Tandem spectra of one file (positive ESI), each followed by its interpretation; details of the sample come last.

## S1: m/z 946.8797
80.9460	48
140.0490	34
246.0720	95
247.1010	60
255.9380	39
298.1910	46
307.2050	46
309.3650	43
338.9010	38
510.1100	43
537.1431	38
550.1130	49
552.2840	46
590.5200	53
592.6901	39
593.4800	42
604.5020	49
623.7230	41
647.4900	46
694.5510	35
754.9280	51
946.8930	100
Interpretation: Tentative composition C60H116NO6+. Much of the strong signal is not assigned to this ion. Elutes at 44.2 min.

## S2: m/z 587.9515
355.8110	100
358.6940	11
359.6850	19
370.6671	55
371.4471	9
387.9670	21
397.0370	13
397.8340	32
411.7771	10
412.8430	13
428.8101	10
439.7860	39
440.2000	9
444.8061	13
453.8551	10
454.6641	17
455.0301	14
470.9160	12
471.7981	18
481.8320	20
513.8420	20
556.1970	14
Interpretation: Reads as inorganic or metal-containing ion. Elutes at 44.2 min.

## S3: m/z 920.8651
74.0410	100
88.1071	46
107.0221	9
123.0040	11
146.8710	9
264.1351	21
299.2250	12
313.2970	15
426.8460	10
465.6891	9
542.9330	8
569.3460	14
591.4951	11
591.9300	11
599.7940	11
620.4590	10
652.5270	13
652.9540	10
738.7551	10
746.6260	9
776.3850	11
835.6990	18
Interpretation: Tentative composition C58H114NO6+. Much of the strong signal is not assigned to this ion. Elutes at 44.2 min.

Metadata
Organism or sample type: Homo sapiens
Acquired on: Orbitrap Eclipse
Material: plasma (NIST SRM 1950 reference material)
Method: MS/MS in quadrupole linear ion trap
Study: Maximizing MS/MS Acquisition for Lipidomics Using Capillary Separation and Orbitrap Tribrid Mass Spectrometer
